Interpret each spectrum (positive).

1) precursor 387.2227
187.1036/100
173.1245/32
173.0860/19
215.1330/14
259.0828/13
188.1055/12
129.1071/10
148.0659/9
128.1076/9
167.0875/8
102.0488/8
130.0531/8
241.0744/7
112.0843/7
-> The ion is C17H31N4O6+. This scan alone may not settle the call. RT = 132 s

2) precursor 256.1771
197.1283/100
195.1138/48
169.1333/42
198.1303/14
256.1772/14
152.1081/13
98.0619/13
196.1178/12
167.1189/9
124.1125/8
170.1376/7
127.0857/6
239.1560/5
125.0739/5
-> Likely formula C11H21N5O2 ([M+H]+, ion C11H22N5O2+). This scan alone may not settle the call. RT = 104 s.
Possible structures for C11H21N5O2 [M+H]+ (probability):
- CC(C)C1NC(=O)C(CCCNC(=N)N)NC1=O (in silico) 0.15
- other 0.85
Peaks:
- 124.1125 = C8H14N+ (C3H8N4O2 lost)
- 127.0857 = C6H11N2O+ (C5H11N3O lost)
- 169.1333 = C9H17N2O+ (C2H5N3O lost)
- 195.1138 = C10H15N2O2+ (CH7N3 lost)
- 197.1283 = C10H17N2O2+ (CH5N3 lost)
- 256.1772 = C11H22N5O2+ (precursor)

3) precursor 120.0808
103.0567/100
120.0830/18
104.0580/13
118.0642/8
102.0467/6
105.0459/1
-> The ion is C8H10N+. This scan alone may not settle the call. RT = 154 s

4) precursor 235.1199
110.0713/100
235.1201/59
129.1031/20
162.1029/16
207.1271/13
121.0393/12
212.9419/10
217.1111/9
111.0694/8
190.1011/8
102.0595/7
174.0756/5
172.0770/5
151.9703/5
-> Small ions: 129.1031 C6H13N2O+, 110.0713 C5H8N3+. Possible markers: 110.0713 (histidine immonium). No confident formula. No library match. RT = 80 s

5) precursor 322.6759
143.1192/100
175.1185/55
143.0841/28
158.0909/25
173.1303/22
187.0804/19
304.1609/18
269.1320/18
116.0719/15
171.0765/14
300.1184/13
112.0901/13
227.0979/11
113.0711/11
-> Small ions: 113.0711 C5H9N2O+. No confident formula. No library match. RT = 139 s

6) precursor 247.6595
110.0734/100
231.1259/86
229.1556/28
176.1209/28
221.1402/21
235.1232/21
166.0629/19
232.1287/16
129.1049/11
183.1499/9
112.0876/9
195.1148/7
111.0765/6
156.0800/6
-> No confident formula. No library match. RT = 67 s

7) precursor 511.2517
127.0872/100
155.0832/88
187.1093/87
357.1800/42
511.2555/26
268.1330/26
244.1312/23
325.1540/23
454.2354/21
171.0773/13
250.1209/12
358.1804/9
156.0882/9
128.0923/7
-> Tentatively CC(NC(=O)C1CCCN1C(=O)CNC(=O)C1CC(O)CN1C(=O)C1CCCN1C(=O)CN)C(=O)O or a related isomer (C22H34N6O8, [M+H]+). RT = 107 s.
Possible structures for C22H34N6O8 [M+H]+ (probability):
- CC(NC(=O)C1CCCN1C(=O)CNC(=O)C1CC(O)CN1C(=O)C1CCCN1C(=O)CN)C(=O)O 0.57
- other 0.43
Peaks:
- 127.0872 = C6H11N2O+
- 171.0773 = C7H11N2O3+
- 268.1330 = C17H18NO2+
- 325.1540 = C19H21N2O3+ (C3H14N4O5 lost)
- 357.1800 = C20H25N2O4+ (C2H10N4O4 lost)
- 511.2555 = C22H35N6O8+ (precursor)

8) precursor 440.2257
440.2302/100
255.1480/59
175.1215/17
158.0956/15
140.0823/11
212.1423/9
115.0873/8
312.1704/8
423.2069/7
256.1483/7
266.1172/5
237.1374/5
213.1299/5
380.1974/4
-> Small ions: 158.0956 C11H12N+, 115.0873 C5H11N2O+. No confident formula. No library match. RT = 100 s

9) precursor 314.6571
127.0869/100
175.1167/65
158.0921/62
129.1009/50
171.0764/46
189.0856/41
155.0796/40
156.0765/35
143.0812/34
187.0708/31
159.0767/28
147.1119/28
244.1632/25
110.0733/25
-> No confident formula. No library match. RT = 62 s

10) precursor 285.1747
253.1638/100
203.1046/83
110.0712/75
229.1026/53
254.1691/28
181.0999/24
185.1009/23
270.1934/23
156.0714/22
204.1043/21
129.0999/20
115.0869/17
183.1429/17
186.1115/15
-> Small ions: 115.0869 C5H11N2O+, 110.0712 C5H8N3+. Possible markers: 110.0712 (histidine immonium). No confident formula. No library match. RT = 119 s

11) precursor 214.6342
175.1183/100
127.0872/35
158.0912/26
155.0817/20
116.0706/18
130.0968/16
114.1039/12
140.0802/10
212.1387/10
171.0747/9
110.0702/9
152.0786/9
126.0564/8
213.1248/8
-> No confident formula. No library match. RT = 71 s

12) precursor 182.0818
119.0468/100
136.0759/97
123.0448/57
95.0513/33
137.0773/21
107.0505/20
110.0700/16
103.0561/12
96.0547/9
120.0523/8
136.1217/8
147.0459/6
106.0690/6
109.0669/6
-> The ion is C9H12NO3+. This scan alone may not settle the call. Some main peaks are unassigned, so the spectrum may be mixed. RT = 79 s

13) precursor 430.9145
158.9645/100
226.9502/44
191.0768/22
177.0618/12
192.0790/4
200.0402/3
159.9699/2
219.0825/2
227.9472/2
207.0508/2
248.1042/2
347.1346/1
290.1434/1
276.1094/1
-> Likely salt cluster ion: C6O6F9Na4+. RT = 53 s

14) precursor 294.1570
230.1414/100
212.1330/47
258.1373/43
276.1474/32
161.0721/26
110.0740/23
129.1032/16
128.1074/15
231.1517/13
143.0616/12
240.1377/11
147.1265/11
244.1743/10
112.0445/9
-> Losses from the precursor: H2O to 276.1474, CH2O2 + H2O to 230.1414. Small ions: 128.1074 C7H14NO+. No confident formula. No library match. RT = 106 s

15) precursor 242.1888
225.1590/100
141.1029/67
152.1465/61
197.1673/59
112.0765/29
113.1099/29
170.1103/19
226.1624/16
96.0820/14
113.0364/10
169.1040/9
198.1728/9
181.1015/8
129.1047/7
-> Losses from the precursor: CH3NO to 197.1673. Small ions: 141.1029 C7H13N2O+, 112.0765 C6H10NO+. No confident formula. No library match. RT = 139 s

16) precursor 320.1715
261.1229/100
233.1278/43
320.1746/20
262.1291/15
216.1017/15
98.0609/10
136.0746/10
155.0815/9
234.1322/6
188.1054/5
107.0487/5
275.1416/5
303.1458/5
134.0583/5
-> Tentatively N=C(N)NCCCC1NC(=O)C(Cc2ccc(O)cc2)NC1=O or a related isomer (C15H21N5O3, [M+H]+). RT = 103 s.
Possible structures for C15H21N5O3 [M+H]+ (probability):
- N=C(N)NCCCC1NC(=O)C(Cc2ccc(O)cc2)NC1=O 0.67
- other 0.33
Peaks:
- 98.0609 = C5H8NO+
- 107.0487 = C7H7O+
- 155.0815 = C7H11N2O2+ (C8H11N3O lost)
- 216.1017 = C13H14NO2+ (C2H8N4O lost)
- 233.1278 = C13H17N2O2+ (C2H5N3O lost)
- 261.1229 = C14H17N2O3+ (CH5N3 lost)
- 303.1458 = C15H19N4O3+ (NH3 lost)
- 320.1746 = C15H22N5O3+ (precursor)

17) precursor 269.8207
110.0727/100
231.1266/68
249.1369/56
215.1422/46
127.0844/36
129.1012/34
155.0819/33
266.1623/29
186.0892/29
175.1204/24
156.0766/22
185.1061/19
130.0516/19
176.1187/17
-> No confident formula. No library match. RT = 121 s

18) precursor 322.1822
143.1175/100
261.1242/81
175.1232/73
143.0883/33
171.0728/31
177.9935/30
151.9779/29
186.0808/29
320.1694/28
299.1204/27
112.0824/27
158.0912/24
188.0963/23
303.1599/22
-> No confident formula. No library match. RT = 111 s

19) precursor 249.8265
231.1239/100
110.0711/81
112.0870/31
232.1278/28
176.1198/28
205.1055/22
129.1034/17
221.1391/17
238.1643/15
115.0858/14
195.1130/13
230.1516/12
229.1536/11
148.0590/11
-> No confident formula. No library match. RT = 63 s

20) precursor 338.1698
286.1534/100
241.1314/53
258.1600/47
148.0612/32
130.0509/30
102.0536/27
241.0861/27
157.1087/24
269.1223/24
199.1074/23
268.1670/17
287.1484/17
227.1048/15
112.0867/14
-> Best ion formula, uncertain: C16H24N3O5+. The call may need more than this one scan. RT = 127 s.
Possible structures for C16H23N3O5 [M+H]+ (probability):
- Val-Gly-Tyr, CC(C)C(N)C(=O)NCC(=O)NC(Cc1ccc(O)cc1)C(=O)O 0.18
- other 0.82
Peaks:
- 112.0867 = C5H10N3+
- 148.0612 = C5H10NO4+ (C11H14N2O lost)
- 199.1074 = C9H15N2O3+ (C7H9NO2 lost)
- 227.1048 = C13H13N3O+•
- 241.0861 = C15H13O3+ (CH11N3O2 lost)
- 241.1314 = C12H19NO4+•
- 258.1600 = C15H20N3O+ (CH4O4 lost)
- 286.1534 = C13H22N2O5+•
- 287.1484 = C12H21N3O5+•

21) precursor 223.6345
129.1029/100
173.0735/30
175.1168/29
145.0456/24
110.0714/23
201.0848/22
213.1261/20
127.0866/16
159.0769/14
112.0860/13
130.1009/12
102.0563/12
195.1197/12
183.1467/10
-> No confident formula. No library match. RT = 58 s

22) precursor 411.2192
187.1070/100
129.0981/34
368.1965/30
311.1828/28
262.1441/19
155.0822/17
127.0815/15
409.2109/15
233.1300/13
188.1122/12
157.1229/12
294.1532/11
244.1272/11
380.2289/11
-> Small ions: 157.1229 C9H17O2+. No confident formula. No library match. RT = 133 s

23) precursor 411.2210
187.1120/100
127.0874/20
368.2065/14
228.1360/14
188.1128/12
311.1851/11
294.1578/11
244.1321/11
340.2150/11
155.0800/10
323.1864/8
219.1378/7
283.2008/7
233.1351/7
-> Small ions: 127.0874 C6H11N2O+. No confident formula. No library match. RT = 140 s

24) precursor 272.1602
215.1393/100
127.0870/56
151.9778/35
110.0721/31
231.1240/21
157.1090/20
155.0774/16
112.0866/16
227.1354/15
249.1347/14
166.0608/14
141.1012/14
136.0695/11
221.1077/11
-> Likely formula C12H21N3O4 ([M+H]+, ion C12H22N3O4+). RT = 112 s.
Possible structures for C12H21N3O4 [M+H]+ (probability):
- Gly-Pro-Val, CC(C)C(NC(=O)C1CCCN1C(=O)CN)C(=O)O 0.18
- other 0.82
Peaks:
- 110.0721 = C5H8N3+ (C7H14O4 lost)
- 112.0866 = C5H10N3+ (C7H12O4 lost)
- 127.0870 = C6H11N2O+ (C6H11NO3 lost)
- 215.1393 = C10H19N2O3+ (C2H3NO lost)

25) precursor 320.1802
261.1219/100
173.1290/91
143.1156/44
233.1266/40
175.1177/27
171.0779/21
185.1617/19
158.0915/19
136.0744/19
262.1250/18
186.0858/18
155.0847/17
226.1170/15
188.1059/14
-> Small ions: 155.0847 C12H11+. No confident formula. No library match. RT = 115 s

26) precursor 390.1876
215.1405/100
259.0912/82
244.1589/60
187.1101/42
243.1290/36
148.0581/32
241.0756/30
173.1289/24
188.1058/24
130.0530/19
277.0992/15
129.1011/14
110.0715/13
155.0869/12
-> The ion is C16H28N3O8+. This scan alone may not settle the call. RT = 132 s

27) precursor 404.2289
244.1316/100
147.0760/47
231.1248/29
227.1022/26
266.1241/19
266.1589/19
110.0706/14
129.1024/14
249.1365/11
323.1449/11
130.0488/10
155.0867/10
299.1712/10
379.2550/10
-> Small ions: 147.0760 C5H11N2O3+, 129.1024 C6H13N2O+, 110.0706 C5H8N3+. No confident formula. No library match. RT = 116 s

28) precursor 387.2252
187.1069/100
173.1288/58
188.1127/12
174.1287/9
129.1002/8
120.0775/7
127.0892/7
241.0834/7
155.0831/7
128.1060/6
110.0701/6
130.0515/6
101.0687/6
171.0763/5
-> Best ion formula, uncertain: C17H31N4O6+. RT = 125 s.
Peaks:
- 120.0775 = C3H10N3O2+
- 171.0763 = C7H11N2O3+
- 173.1288 = C8H17N2O2+
- 174.1287 = C12H16N+
- 187.1069 = C8H15N2O3+

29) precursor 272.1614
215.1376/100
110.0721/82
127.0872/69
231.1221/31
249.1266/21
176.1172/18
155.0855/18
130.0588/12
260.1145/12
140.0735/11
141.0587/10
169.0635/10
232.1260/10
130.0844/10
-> Best ion formula, uncertain: C12H22N3O4+. This scan alone may not settle the call. RT = 115 s

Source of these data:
Source: Staphylococcus aureus
Mass spectrometer: maXis
Strain: JE2
Method: C18 reversed phase, maXis Q-TOF, ESI positive
Extract: methanol-water (4:1)
Treatment: monoculture
Material: culture XAD16 extract
Setting: anaerobic
Medium: BHI with XAD16
Title: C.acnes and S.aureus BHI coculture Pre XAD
